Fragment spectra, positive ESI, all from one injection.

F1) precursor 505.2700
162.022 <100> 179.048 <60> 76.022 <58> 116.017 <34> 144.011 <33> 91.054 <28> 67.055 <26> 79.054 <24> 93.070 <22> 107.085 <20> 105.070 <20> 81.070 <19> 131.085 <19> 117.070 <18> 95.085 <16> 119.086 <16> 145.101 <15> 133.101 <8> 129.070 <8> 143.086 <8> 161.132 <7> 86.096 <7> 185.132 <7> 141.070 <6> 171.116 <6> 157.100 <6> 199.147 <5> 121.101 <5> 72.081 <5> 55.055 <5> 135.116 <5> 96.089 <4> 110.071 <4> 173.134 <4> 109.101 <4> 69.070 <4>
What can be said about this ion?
Fragment formulas: 162.022 C5H8NO3S+, 144.011 C5H6NO2S+, 116.017 C4H6NOS+, 76.022 C2H6NS+. Ion formula probably C27H41N2O5S+. Confidence 0.64. Elutes at 330 s.

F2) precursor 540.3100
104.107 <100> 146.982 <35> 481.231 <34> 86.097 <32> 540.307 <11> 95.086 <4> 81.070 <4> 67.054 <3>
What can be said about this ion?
Small ions: 104.107 C5H14NO+, 86.097 C5H12N+. Often a marker: 104.107 (choline), 86.097 (leucine or isoleucine immonium); isomers are possible. Elutes at 338 s.

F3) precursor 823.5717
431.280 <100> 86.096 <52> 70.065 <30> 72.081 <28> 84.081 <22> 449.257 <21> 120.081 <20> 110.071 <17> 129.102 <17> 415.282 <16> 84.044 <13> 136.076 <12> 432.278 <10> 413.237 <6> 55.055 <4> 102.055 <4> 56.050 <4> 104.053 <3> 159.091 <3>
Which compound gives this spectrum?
Small ions: 86.096 C5H12N+, 72.081 C4H10N+, 70.065 C4H8N+. Often a marker: 86.096 (leucine or isoleucine immonium), 70.065 (proline immonium); isomers are possible. Elutes at 337 s.

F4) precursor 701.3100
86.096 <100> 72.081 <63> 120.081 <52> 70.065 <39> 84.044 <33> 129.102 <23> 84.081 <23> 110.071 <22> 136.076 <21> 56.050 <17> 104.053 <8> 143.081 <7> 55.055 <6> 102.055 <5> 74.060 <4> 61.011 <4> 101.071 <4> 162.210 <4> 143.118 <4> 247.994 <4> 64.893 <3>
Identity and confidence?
Small ions: 120.081 C8H10N+, 86.096 C5H12N+, 72.081 C4H10N+. Often a marker: 120.081 (phenylalanine immonium), 86.096 (leucine or isoleucine immonium); isomers are possible. Elutes at 336 s.

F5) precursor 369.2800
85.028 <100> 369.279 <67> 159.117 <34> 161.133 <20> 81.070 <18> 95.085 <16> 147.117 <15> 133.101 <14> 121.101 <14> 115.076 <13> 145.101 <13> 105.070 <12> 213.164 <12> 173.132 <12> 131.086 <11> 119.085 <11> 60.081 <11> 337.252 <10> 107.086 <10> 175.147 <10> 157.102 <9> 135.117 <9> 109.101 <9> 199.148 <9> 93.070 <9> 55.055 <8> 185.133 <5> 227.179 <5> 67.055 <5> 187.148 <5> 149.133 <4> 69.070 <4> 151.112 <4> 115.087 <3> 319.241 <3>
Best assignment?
Main product ions: 161.133 C12H17+, 159.117 C12H15+, 85.028 C4H5O2+. Likely formula C25H40O4 ([M+H-2H2O]+, ion C25H37O2+). Class: Steroids and steroid derivatives. Confidence 0.74. Elutes at 327 s.

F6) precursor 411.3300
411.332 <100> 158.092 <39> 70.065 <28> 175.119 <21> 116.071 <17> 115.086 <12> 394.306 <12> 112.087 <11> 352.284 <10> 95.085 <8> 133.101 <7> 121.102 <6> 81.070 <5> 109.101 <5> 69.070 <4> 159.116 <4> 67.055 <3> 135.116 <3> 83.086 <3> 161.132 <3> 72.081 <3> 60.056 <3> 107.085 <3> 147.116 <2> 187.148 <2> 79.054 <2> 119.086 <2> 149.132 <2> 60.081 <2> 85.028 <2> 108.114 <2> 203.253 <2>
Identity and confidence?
Small ions: 158.092 C6H12N3O2+, 116.071 C5H10NO2+, 70.065 C4H8N+. Often a marker: 70.065 (proline immonium); isomers are possible. Elutes at 331 s.

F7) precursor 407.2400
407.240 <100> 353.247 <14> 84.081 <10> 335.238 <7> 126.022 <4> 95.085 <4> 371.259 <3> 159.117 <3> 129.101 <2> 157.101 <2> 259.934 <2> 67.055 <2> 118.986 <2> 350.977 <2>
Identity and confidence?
Small ions: 159.117 C12H15+, 95.085 C7H11+, 84.081 C5H10N+. Often a marker: 84.081 (lysine or pipecolate immonium); isomers are possible. Elutes at 332 s.

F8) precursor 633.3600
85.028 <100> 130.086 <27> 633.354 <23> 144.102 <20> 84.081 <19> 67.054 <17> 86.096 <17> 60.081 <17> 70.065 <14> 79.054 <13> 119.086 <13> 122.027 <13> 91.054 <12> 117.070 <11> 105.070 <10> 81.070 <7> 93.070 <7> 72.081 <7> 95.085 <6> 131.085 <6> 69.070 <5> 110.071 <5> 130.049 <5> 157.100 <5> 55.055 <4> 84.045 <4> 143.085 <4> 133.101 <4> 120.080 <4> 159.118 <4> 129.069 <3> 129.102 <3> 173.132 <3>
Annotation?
Ion formula probably C31H49N6O8+. The call may need more than this one scan. Confidence 0.73. Elutes at 333 s.

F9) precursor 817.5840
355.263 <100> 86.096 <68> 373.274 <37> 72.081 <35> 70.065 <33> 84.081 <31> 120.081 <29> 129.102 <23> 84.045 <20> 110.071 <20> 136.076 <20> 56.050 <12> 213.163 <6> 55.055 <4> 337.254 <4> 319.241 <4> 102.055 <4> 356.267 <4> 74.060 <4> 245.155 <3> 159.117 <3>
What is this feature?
Small ions: 86.096 C5H12N+, 72.081 C4H10N+, 70.065 C4H8N+. Often a marker: 86.096 (leucine or isoleucine immonium), 70.065 (proline immonium); isomers are possible. Elutes at 331 s.

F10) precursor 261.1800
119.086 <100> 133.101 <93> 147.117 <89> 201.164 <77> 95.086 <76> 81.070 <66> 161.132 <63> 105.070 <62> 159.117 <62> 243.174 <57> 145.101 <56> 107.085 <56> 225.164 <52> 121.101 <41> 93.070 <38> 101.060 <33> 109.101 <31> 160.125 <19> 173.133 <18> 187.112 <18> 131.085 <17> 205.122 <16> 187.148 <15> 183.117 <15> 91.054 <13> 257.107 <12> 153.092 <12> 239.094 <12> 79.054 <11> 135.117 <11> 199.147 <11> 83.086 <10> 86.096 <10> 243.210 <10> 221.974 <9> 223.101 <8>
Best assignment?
Candidate ion formulas, none certain: C12H25N2O4+ (64% of fragment height). Small ions: 101.060 C5H9O2+, 95.086 C7H11+, 81.070 C6H9+. Elutes at 338 s.

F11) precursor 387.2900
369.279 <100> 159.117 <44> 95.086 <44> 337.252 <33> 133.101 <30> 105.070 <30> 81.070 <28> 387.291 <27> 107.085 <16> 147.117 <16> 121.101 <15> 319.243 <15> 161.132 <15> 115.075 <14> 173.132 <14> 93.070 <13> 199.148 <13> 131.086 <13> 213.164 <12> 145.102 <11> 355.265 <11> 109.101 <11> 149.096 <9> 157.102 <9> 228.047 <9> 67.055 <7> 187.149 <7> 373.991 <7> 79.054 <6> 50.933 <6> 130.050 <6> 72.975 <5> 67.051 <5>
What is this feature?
Fragments: 369.279 C25H37O2+, 337.252 C24H33O+, 159.117 C12H15+, 95.086 C7H11+. Likely COC(=O)CCC(C)C1CCC2C3C(O)C(O)C4CC(O)CCC4(C)C3CCC12C or a close isomer (C25H42O5, [M+H-2H2O]+). Class: Steroids and steroid derivatives. Confidence 0.80. Elutes at 332 s.
Candidates, with the chance of each: COC(=O)CCC(C)C1CCC2C3C(O)C(O)C4CC(O)CCC4(C)C3CCC12C as [M+H-2H2O]+ (22%); COC(=O)CCC(C)C1CCC2C3C(O)CC4(O)CC(O)CCC4(C)C3CCC12C as [M+H-2H2O]+ (8%); COC(=O)CCC(C)C1CCC2C3CC(=O)C4CC(O)CCC4(C)C3CCC12C as [M+H-H2O]+ (4%); not listed (66%)

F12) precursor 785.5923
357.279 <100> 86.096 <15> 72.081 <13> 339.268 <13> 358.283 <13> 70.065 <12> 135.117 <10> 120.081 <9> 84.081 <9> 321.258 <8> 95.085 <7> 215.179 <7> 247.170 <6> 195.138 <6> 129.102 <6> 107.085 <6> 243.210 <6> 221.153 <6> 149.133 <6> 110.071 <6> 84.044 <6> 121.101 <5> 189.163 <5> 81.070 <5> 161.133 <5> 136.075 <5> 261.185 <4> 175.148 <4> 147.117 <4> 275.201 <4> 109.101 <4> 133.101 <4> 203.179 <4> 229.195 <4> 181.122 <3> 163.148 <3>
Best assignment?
Small ions: 86.096 C5H12N+, 72.081 C4H10N+, 70.065 C4H8N+. Often a marker: 86.096 (leucine or isoleucine immonium); isomers are possible. Elutes at 338 s.

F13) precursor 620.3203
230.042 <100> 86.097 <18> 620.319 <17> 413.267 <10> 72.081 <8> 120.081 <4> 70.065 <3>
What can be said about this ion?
Candidate ion formulas, none certain: C36H46NO8+ (86% of fragment height). Small ions: 86.097 C5H12N+, 72.081 C4H10N+. Often a marker: 86.097 (leucine or isoleucine immonium); isomers are possible. Elutes at 328 s.

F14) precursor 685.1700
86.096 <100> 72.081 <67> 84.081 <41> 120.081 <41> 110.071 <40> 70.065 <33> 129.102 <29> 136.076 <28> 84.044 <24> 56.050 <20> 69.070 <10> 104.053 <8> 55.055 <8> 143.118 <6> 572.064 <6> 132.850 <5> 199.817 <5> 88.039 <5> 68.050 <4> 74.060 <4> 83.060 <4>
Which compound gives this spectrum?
Small ions: 86.096 C5H12N+, 84.081 C5H10N+, 72.081 C4H10N+. Often a marker: 86.096 (leucine or isoleucine immonium), 84.081 (lysine or pipecolate immonium); isomers are possible. Elutes at 326 s.

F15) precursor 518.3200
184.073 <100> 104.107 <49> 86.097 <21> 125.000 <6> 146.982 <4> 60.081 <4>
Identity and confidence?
Main product ions: 184.073 C5H15NO4P+, 125.000 C2H6O4P+, 104.107 C5H14NO+, 86.097 C5H12N+. Likely formula C26H48NO7P ([M+H]+, ion C26H49NO7P+). Class: Glycerophospholipids. Confidence 0.90. Elutes at 339 s.

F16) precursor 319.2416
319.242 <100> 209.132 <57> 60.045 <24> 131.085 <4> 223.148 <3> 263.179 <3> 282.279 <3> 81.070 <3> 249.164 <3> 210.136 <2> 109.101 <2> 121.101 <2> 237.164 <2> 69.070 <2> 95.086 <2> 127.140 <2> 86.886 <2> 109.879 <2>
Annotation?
Ion formula probably C24H31+. The call may need more than this one scan. Confidence 0.59. Elutes at 332 s.

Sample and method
Organism: Mus musculus
MS platform: Q Exactive
Method: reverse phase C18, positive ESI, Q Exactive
Extract: methanol-water (1:1)
Material: ileum
Study: ABX 3D Mouse Plates 1-16
Tags: 3DMouse
Repository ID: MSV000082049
